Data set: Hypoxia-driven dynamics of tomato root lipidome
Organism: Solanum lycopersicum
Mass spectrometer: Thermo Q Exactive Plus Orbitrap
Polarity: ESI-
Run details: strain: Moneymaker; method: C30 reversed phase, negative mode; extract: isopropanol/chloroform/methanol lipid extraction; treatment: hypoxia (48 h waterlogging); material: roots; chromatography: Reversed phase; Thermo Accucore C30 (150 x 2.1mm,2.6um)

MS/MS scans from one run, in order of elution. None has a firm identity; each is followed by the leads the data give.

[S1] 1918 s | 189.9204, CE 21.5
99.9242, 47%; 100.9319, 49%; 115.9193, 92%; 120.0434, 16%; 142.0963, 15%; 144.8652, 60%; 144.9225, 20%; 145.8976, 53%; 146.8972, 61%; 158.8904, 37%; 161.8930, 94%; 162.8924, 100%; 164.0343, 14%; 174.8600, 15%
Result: Reads as inorganic or metal-containing ion. (p = 0.80)

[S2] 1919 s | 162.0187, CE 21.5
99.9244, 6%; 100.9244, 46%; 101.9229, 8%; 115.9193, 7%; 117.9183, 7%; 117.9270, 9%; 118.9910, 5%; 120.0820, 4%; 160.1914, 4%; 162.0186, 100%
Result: Reads as inorganic or metal-containing ion. (p = 0.80) The spectrum may be mixed.

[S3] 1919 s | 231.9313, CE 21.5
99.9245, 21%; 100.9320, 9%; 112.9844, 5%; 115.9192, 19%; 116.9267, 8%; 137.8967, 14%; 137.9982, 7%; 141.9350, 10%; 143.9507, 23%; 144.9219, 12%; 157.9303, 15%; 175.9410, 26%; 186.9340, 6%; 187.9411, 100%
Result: Reads as inorganic or metal-containing ion. (p = 0.80)

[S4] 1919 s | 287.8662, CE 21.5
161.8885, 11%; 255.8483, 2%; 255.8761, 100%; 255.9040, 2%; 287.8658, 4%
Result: Reads as inorganic or metal-containing ion. This scan alone may not settle the call. (p = 0.78)

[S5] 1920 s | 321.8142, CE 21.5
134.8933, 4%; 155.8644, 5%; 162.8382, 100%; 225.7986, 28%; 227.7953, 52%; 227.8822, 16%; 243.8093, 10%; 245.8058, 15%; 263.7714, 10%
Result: Reads as inorganic or metal-containing ion. (p = 0.80)

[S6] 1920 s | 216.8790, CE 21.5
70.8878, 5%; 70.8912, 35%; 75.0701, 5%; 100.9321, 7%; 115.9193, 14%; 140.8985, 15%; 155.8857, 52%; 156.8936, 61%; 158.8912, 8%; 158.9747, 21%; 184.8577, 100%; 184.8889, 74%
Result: Reads as inorganic or metal-containing ion. (p = 0.80)

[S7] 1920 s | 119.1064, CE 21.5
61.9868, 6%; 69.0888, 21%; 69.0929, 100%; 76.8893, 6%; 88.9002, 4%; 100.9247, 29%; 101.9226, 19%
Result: Reads as inorganic or metal-containing ion. This scan alone may not settle the call. (p = 0.78) The spectrum may be mixed.

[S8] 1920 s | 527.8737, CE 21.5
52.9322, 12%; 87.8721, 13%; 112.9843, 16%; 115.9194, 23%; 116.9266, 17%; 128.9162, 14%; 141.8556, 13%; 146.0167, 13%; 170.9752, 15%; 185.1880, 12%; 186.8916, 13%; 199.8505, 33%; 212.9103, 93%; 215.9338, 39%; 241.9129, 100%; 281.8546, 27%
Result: Reads as inorganic or metal-containing ion. (p = 0.80)

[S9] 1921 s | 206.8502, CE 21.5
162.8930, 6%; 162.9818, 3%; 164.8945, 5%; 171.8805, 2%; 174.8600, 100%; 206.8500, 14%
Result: Reads as inorganic or metal-containing ion. (p = 0.80)

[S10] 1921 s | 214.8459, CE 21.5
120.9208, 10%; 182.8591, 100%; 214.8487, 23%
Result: Reads as inorganic or metal-containing ion. This scan alone may not settle the call. (p = 0.78) The spectrum may be mixed.

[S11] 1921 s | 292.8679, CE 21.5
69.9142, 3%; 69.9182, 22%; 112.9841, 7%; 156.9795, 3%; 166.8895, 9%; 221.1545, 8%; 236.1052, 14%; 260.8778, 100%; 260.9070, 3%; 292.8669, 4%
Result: Reads as inorganic or metal-containing ion. (p = 0.80)

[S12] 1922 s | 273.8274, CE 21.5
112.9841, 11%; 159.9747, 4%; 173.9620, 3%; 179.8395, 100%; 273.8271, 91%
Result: Reads as inorganic or metal-containing ion. This scan alone may not settle the call. (p = 0.78)

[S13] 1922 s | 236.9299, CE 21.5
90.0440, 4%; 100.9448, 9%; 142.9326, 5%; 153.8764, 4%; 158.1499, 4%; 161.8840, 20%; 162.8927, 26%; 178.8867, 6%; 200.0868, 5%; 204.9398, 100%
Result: Reads as inorganic or metal-containing ion. (p = 0.80)

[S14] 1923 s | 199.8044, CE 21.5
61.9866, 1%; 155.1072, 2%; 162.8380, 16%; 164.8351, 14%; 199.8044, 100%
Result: Reads as inorganic or metal-containing ion. This scan alone may not settle the call. (p = 0.78)

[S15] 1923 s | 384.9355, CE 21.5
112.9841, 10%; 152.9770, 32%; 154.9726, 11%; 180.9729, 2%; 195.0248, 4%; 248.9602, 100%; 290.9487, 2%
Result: Reads as inorganic or metal-containing ion. (p = 0.80)
